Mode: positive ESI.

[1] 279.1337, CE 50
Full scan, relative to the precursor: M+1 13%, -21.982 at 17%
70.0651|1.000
Tentative composition C14H19N2O4+. Likely class: Carboxylic acids and derivatives. Confidence 0.82. RT 456 s.
Assigned peaks: 70.0651: C4H8N+
Ranked candidates for C14H18N2O4 [M+H]+: prolyltyrosine, O=C(O)C(Cc1ccc(O)cc1)NC(=O)C1CCCN1, p=0.44; not listed, p=0.56

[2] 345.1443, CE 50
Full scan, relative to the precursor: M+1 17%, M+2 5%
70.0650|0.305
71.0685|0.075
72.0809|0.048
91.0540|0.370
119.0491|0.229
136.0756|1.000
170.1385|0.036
[M+H]+ of C18H20N2O5; probably Tyr-Tyr, NC(Cc1ccc(O)cc1)C(=O)NC(Cc1ccc(O)cc1)C(=O)O or a near isomer. Likely class: Carboxylic acids and derivatives. Confidence 0.85. RT 457 s.
Assigned peaks: 136.0756: C8H10NO+; 119.0491: C8H7O+; 91.0540: C7H7+; 72.0809: C4H10N+; 70.0650: C4H8N+
Ranked candidates for C18H20N2O5 [M+H]+: Tyr-Tyr, NC(Cc1ccc(O)cc1)C(=O)NC(Cc1ccc(O)cc1)C(=O)O, p=0.85; not listed, p=0.15

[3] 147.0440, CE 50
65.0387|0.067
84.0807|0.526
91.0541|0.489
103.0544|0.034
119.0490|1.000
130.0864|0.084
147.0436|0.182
Precursor loses CO to 119.0490. Fragments with one fitting formula: 91.0541 C7H7+, 84.0807 C5H10N+, 65.0387 C5H5+. Formula: undetermined. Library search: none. RT 458 s.

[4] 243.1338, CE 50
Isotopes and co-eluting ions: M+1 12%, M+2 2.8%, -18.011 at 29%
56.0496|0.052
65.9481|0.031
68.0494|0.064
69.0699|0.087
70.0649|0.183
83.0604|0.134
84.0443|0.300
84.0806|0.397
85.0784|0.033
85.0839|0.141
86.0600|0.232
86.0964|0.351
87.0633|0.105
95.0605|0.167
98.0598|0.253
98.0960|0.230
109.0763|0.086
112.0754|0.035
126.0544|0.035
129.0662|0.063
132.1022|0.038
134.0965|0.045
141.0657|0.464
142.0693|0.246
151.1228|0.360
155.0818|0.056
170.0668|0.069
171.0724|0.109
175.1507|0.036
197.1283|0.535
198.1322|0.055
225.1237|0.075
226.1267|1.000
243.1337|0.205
Ion C11H19N2O4+, likely [M+H]+ of C11H18N2O4; structure open. Likely class: Carboxylic acids and derivatives. Confidence 0.90. RT 459 s.
Assigned peaks: 243.1337: C11H19N2O4+ precursor; 225.1237: C11H17N2O3+ (loss of H2O); 197.1283: C10H17N2O2+ (loss of CH2O2); 155.0818: C7H11N2O2+ (loss of C4H8O2); 151.1228: C9H15N2+ (loss of C2H4O4); 141.0657: C6H9N2O2+; 134.0965: C9H12N+; 129.0662: C5H9N2O2+; 109.0763: C6H9N2+; 98.0960: C6H12N+; 98.0598: C5H8NO+; 95.0605: C5H7N2+; 86.0964: C5H12N+; 86.0600: C4H8NO+; 84.0806: C5H10N+; 84.0443: C4H6NO+; 83.0604: C4H7N2+; 70.0649: C4H8N+; 69.0699: C5H9+; 68.0494: C4H6N+; 56.0496: C3H6N+

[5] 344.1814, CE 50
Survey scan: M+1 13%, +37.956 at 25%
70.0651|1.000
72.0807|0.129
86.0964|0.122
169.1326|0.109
[M+H]+ of C15H25N3O6; probably Pro-Val-Glu, CC(C)C(NC(=O)C1CCCN1)C(=O)NC(CCC(=O)O)C(=O)O or a near isomer. Confidence 0.73. RT 458 s.
Assigned peaks: 169.1326: C9H17N2O+; 86.0964: C5H12N+; 72.0807: C4H10N+; 70.0651: C4H8N+
Ranked candidates for C15H25N3O6 [M+H]+: Pro-Val-Glu, CC(C)C(NC(=O)C1CCCN1)C(=O)NC(CCC(=O)O)C(=O)O, p=0.73; not listed, p=0.27

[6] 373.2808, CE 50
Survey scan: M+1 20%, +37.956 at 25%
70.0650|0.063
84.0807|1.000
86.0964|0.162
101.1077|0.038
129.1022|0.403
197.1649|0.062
[M+H]+ of C18H36N4O4; a weak lead is Leu-Lys-Leu, CC(C)CC(N)C(=O)NC(CCCCN)C(=O)NC(CC(C)C)C(=O)O or something close to it. Likely class: Polypeptides. Confidence 0.53. RT 458 s.
Assigned peaks: 197.1649: C11H21N2O+; 129.1022: C6H13N2O+; 86.0964: C5H12N+; 84.0807: C5H10N+; 70.0650: C4H8N+

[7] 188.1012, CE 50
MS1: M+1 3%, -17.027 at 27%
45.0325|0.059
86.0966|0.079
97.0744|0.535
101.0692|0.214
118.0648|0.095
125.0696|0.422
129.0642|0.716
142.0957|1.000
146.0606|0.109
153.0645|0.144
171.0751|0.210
Precursor loses NH3 to 171.0751, H2O + NH3 to 153.0645, CH2O2 to 142.0957. Fragments with one fitting formula: 86.0966 C5H12N+. Formula: undetermined. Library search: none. RT 456 s.

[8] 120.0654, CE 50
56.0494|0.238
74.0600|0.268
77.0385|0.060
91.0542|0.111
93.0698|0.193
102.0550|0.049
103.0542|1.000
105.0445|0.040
The ion is C4H10NO3+. The spectrum may be mixed. RT 456 s.

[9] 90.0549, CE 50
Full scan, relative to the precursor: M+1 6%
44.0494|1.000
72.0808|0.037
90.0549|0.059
Ion C3H8NO2+, likely [M+H]+ of C3H7NO2; structure open. Confidence 0.76. RT 458 s.
Assigned peaks: 90.0549: C3H8NO2+ precursor; 44.0494: C2H6N+ (loss of CH2O2)
Ranked candidates for C3H7NO2 [M+H]+: Alanine, CC(N)C(=O)O, p=0.34; Sarcosine, CNCC(=O)O, p=0.04; not listed, p=0.62

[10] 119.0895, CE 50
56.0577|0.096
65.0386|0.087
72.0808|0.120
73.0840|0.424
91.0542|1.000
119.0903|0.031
Precursor loses CH2O2 to 73.0840. Formula: undetermined. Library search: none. The spectrum may be mixed. RT 456 s.

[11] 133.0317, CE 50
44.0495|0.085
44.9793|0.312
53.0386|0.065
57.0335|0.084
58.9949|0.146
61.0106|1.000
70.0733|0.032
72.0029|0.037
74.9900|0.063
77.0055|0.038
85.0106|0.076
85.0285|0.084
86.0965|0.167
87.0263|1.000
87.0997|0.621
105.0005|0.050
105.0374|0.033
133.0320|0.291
Precursor loses CH2O2 to 87.0263. Fragments with one fitting formula: 85.0285 C4H5O2+, 57.0335 C3H5O+, 53.0386 C4H5+. Formula: undetermined. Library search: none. The spectrum may be mixed. RT 457 s.

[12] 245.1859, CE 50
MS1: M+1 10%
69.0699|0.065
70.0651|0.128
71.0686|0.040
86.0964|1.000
[M+H]+ of C12H24N2O3; a weak lead is H-Leu-Ile-OH, CCC(C)C(NC(=O)C(N)CC(C)C)C(=O)O or something close to it. Likely class: Carboxylic acids and derivatives. Confidence 0.57. RT 457 s.
Assigned peaks: 86.0964: C5H12N+; 70.0651: C4H8N+; 69.0699: C5H9+

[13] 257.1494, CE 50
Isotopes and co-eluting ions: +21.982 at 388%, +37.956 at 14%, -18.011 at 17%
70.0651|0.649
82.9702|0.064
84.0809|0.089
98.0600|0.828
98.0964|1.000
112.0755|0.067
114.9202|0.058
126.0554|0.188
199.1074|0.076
Ion C12H21N2O4+, likely [M+H]+ of C12H20N2O4; structure open. Likely class: Carboxylic acids and derivatives. Confidence 0.75. RT 456 s.
Assigned peaks: 199.1074: C9H15N2O3+ (loss of C3H6O); 126.0554: C6H8NO2+; 112.0755: C6H10NO+; 98.0964: C6H12N+; 98.0600: C5H8NO+; 84.0809: C5H10N+; 70.0651: C4H8N+
Ranked candidates for C12H20N2O4 [M+H]+: CCC(C)C(NC(=O)CN1CCCC1=O)C(=O)O, p=0.10; CC(C)CC(NC(=O)C1CCCN1C=O)C(=O)O (in silico), p=0.06; CCC(C)C(NC(=O)C1CCCN1C=O)C(=O)O (in silico), p=0.05; CC(C)CC(NC(=O)CN1CCCC1=O)C(=O)O, p=0.03; not listed, p=0.76

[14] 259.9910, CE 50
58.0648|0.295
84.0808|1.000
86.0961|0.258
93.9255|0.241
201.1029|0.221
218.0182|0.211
Fragments with one fitting formula: 58.0648 C3H8N+. Formula: undetermined. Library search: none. RT 458 s.

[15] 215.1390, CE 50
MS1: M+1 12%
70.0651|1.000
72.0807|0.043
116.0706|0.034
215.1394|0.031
[M+H]+ of C10H18N2O3; probably H-Pro-Val-OH, CC(C)C(NC(=O)C1CCCN1)C(=O)O or a near isomer. Likely class: Carboxylic acids and derivatives. Confidence 0.78. RT 457 s.
Assigned peaks: 215.1394: C10H19N2O3+ precursor; 72.0807: C4H10N+; 70.0651: C4H8N+
Ranked candidates for C10H18N2O3 [M+H]+: H-Pro-Val-OH, CC(C)C(NC(=O)C1CCCN1)C(=O)O, p=0.78; not listed, p=0.22

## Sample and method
Organism: Escherichia coli
Acquired on: Thermo Orbitrap Exploris 240
Strain: clinical isolate
Material: culture supernatant
Time: 2 h
Dose: 4x MIC
Study: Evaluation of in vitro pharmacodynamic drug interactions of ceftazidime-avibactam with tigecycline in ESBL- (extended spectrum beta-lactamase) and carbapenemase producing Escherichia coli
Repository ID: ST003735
